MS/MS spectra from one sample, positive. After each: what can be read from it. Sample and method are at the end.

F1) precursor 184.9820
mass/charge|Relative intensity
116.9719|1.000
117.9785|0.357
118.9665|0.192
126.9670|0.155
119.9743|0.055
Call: Reads as inorganic or metal-containing ion. Retention time: 714 s.

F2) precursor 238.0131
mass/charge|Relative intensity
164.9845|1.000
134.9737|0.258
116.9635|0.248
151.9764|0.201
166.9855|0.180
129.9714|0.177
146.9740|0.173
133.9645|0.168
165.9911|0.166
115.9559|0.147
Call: Reads as inorganic or metal-containing ion. Retention time: 745 s.

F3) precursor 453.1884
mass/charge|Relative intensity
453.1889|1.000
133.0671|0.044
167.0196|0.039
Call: Ion formula probably C24H30NaO7+. This scan alone may not settle the call. Retention time: 333 s.

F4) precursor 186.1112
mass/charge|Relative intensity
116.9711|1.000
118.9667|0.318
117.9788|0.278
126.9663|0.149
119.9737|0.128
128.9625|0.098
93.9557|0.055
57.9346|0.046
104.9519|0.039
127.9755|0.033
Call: Reads as inorganic or metal-containing ion. Retention time: 624 s.

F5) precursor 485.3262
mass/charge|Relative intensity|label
441.3009|1.000|C28H41O4+
442.3055|0.302|
423.2891|0.107|C28H39O3+
123.0799|0.098|C8H11O+
187.1478|0.093|C14H19+
395.2978|0.079|
175.1485|0.078|C13H19+
421.3131|0.074|
439.3188|0.067|C29H43O3+
377.2872|0.061|
Call: Likely formula C30H44O5 ([M+H]+, ion C30H45O5+). Retention time: 336 s.
Ranked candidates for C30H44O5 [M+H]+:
CC1(C(=O)O)CCC2(C)CCC3(C)C(=CC(=O)C4C5(C)CCC(=O)OC(C)(C)C5CCC43C)C2C1, p=0.09
CC1(C(=O)O)CCC2(C)CCC3(C)C(CC(=O)C4C5(C)C=C(O)C(=O)C(C)(C)C5CCC43C)C2C1, p=0.05
something else, p=0.86

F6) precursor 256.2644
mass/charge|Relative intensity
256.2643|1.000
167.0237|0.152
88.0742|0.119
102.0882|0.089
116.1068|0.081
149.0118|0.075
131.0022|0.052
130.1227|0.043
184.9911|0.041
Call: Ion formula C16H34NO+; adduct and structure open. This scan alone may not settle the call. Retention time: 470 s.

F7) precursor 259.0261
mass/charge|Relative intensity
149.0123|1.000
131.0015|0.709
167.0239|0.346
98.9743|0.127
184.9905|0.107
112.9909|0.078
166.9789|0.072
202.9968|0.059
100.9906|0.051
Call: Reads as metal adduct ion. Retention time: 398 s.

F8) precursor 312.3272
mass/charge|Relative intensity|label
312.3260|1.000|precursor
88.0762|0.124|C4H10NO+
310.3112|0.036|
Call: Likely formula C20H41NO ([M+H]+, ion C20H42NO+). Retention time: 534 s.
Ranked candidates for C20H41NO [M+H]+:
4-hexadecylmorpholine, CCCCCCCCCCCCCCCCN1CCOCC1, p=0.34
something else, p=0.66

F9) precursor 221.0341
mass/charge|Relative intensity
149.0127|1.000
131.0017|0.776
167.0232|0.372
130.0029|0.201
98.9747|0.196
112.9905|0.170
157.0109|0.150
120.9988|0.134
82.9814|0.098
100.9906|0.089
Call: Likely calcium adduct ion: CaC6H13O6+. Retention time: 739 s.

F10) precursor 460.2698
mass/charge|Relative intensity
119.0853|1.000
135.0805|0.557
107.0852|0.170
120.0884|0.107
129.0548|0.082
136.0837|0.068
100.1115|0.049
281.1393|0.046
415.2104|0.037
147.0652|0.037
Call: Fragments with one fitting formula: 135.0805 C9H11O+, 129.0548 C6H9O3+, 119.0853 C9H11+, 107.0852 C8H11+. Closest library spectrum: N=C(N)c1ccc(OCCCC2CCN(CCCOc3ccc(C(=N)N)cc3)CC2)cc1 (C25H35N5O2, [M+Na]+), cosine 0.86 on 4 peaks; too weak to name it. Retention time: 349 s.

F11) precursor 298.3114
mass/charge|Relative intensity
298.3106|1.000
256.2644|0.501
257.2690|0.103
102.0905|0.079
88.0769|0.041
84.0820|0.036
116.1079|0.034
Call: Ion formula C19H40NO+; adduct and structure open. This scan alone may not settle the call. Retention time: 526 s.

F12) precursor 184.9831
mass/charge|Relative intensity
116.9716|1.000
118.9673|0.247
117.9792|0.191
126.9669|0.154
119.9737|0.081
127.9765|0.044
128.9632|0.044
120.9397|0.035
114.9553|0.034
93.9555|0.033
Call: Reads as inorganic or metal-containing ion. Retention time: 680 s.

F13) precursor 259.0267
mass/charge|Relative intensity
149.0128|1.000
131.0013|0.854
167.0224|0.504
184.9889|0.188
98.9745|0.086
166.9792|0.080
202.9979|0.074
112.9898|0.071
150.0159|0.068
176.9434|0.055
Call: Reads as metal adduct ion. Retention time: 737 s.

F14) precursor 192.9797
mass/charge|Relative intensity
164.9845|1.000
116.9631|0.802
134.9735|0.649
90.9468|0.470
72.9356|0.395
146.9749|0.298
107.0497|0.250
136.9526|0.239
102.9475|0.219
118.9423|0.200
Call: Reads as inorganic or metal-containing ion. Retention time: 742 s.

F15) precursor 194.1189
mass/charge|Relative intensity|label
135.0443|1.000|C8H7O2+
107.0486|0.613|C7H7O+
135.9660|0.136|
118.9653|0.104|
166.9845|0.097|
194.1194|0.081|precursor
133.0664|0.072|
136.0505|0.065|
149.9430|0.062|
146.9599|0.059|
Call: Ion formula probably C11H16NO2+. This scan alone may not settle the call. Retention time: 731 s.
Ranked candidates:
(4-carboxyphenyl)methyl-trimethylazanium, C[N+](C)(C)Cc1ccc(C(=O)O)cc1 as [M]+, p=0.11
2-phenyl-2-(trimethylazaniumyl)acetate, C[N+](C)(C)C(C(=O)[O-])c1ccccc1 as [M+H]+, p=0.03
C[N+](C)(C)CC(=O)c1ccc(O)cc1 as [M]+ (in silico), p=0.03
something else, p=0.83

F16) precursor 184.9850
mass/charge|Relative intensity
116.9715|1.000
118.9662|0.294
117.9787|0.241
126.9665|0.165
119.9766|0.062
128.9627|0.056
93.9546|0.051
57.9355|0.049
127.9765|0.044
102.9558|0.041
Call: Reads as inorganic or metal-containing ion. Retention time: 648 s.

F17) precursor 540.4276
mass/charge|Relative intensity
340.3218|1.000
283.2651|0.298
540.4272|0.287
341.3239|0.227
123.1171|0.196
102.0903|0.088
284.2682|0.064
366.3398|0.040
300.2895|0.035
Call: Ion formula C31H58NO6+; adduct and structure open. Retention time: 443 s.

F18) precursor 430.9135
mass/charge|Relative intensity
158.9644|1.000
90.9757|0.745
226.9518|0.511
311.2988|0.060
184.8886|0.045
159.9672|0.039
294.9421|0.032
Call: Reads as inorganic or metal-containing ion. Retention time: 730 s.

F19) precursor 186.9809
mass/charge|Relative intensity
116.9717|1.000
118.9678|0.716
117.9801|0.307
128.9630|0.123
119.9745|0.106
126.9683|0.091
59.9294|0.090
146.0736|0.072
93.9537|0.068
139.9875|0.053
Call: Reads as inorganic or metal-containing ion. Retention time: 611 s.

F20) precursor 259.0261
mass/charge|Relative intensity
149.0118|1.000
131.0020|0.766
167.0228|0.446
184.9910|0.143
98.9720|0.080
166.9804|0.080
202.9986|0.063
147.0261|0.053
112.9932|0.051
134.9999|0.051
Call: Reads as metal adduct ion. Retention time: 347 s.

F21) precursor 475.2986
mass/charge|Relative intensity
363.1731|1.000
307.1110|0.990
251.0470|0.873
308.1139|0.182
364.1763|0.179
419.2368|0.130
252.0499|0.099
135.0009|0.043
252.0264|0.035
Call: Ion formula C28H44O4P+; adduct and structure open. This scan alone may not settle the call. Retention time: 479 s.

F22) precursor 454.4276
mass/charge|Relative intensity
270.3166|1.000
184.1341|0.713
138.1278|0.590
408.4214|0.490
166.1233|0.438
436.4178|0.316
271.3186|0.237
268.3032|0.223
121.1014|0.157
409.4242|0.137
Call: Fragments with one fitting formula: 138.1278 C9H16N+, 121.1014 C9H13+. Retention time: 556 s.

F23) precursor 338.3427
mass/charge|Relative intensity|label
135.1165|1.000|C10H15+
97.1004|0.884|C7H13+
83.0853|0.804|C6H11+
338.3423|0.739|precursor
95.0847|0.557|C7H11+
121.1006|0.547|C9H13+
100.0751|0.527|C5H10NO+
97.0643|0.495|C6H9O+
107.0849|0.468|C8H11+
93.0696|0.453|C7H9+
Call: Likely formula C22H43NO ([M+H]+, ion C22H44NO+). Retention time: 555 s.

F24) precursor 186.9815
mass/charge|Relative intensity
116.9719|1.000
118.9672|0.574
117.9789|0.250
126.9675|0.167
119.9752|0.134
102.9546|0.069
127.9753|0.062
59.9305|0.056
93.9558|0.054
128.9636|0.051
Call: Reads as inorganic or metal-containing ion. Retention time: 644 s.

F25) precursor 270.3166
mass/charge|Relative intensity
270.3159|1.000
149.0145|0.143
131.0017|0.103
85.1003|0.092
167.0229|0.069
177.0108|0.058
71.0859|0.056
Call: Ion formula C18H40N+; adduct and structure open. Retention time: 441 s.

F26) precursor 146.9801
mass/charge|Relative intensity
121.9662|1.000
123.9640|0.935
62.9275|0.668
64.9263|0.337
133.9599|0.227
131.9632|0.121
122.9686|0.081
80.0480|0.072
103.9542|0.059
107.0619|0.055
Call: Reads as inorganic or metal-containing ion. Retention time: 726 s.

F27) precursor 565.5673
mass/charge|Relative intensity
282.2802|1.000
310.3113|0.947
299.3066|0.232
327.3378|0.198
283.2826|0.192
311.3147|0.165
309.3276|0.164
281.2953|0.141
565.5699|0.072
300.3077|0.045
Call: Ion formula probably C36H73N2O2+. This spectrum alone may not be enough to confirm it. Retention time: 591 s.

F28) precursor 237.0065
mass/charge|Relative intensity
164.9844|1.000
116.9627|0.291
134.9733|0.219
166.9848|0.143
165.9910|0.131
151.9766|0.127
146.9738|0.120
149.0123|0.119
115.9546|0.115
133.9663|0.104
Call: Reads as inorganic or metal-containing ion. Retention time: 744 s.

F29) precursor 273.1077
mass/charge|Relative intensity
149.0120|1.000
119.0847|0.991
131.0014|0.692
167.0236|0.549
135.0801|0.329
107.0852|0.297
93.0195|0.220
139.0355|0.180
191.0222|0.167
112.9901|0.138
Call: Fragments with one fitting formula: 135.0801 C9H11O+, 119.0847 C9H11+, 107.0852 C8H11+. Retention time: 348 s.

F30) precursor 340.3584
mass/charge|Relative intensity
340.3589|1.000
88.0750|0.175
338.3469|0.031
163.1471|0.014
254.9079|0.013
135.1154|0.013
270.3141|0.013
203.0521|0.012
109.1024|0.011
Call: Formula candidates: C22H46NO+, score 0.73. If right, neutral C22H45NO, [M+H]+. Assuming C22H46NO+: fragments: 270.3141 C18H40N+, 163.1471 C12H19+, 88.0750 C4H10NO+. Retention time: 572 s.

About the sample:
Source given for the study: food metagenome
Mass spectrometer: maXis
Latitude and longitude as deposited: 33.09 N, 116.64 W
Strain: apple variety Granny
Method: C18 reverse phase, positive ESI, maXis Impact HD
Time: day 13 of fermentation
Extract: methanol
Material: particulate matter from fermenting juice
Dataset: GFOP - Food - Plate1-26;28
